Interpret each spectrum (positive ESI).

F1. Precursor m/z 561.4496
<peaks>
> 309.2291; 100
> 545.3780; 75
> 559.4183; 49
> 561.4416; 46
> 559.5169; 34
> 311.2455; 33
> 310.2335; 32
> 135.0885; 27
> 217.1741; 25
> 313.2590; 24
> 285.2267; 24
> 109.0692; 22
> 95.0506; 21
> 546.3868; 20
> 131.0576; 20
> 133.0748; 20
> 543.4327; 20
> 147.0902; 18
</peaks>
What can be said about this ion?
Not annotated. RT 549 s.

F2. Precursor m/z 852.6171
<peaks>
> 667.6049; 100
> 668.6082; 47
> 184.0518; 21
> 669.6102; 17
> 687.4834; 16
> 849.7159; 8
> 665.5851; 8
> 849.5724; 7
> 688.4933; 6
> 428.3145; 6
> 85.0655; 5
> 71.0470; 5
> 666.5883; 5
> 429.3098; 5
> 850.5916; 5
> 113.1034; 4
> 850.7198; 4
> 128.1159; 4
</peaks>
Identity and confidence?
Ion formula probably C48H87NO9P+. Confidence 0.52. RT 551 s.
Annotated peaks: 85.0655 C5H9O+; 667.6049 C45H79O3+; 688.4933 C37H71NO8P+

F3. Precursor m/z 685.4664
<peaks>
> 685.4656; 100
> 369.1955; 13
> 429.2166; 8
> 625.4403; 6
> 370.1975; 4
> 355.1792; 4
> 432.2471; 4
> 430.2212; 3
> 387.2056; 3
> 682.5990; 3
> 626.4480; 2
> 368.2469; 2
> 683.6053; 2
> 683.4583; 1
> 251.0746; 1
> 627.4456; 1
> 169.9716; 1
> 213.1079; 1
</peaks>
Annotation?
Ion formula probably C39H66NaO8+. This scan alone may not settle the call. RT 553 s.

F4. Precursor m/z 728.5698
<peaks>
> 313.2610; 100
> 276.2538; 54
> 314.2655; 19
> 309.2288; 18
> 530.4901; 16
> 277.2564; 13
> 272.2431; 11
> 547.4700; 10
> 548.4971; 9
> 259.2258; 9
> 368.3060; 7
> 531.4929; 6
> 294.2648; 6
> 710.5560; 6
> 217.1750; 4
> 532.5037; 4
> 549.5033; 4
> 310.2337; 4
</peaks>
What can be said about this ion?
Probably HexCer 35:2;O3, C41H77NO9, as [M+H]+. Confidence 0.79. RT 554 s.
Annotated peaks: 259.2258 C15H31O3+; 276.2538 C15H34NO3+; 309.2288 C18H31NO3+•; 547.4700 C35H63O4+; 710.5560 C41H76NO8+

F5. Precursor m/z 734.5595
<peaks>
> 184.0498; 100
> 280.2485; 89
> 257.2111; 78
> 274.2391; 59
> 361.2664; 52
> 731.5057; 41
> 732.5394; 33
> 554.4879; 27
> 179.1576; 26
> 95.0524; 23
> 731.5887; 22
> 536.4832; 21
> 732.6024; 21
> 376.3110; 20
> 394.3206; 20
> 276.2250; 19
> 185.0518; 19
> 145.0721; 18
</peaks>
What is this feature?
No annotation. RT 561 s.

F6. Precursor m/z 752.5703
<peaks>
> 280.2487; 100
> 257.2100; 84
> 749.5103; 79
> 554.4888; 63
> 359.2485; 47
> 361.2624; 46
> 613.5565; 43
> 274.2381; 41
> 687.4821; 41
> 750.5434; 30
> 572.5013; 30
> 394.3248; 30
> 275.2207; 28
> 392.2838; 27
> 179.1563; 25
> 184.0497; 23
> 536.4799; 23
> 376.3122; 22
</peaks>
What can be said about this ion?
Unknown. RT 564 s.

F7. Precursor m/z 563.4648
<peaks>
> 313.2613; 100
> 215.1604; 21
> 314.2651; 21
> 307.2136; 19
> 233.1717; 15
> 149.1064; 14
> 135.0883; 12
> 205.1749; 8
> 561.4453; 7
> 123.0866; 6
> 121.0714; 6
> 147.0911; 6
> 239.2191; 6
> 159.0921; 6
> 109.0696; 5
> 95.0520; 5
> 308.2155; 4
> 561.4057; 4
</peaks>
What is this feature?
Not annotated. RT 573 s.

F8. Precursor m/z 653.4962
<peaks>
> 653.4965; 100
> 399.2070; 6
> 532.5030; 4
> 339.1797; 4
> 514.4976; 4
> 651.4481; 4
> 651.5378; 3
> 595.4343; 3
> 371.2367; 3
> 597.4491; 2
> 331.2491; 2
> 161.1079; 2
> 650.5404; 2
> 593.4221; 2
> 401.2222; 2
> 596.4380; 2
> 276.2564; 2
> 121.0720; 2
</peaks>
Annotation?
Low-mass fragments fit 161.1079 C10H13N2+. RT 576 s.

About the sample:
Species: Sarcophyton trocheliophorum
Acquired on: maXis
Study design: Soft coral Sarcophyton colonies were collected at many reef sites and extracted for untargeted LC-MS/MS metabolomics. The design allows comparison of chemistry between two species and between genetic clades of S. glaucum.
Material: soft coral tissue, dried
Method: C18 reverse phase, ESI positive, maXis
Latitude and longitude as deposited: 7.18 N, 134.36 E
Extract: dichloromethane-methanol (1:1)
Project: Sarcophyton coral samples from Palau
MassIVE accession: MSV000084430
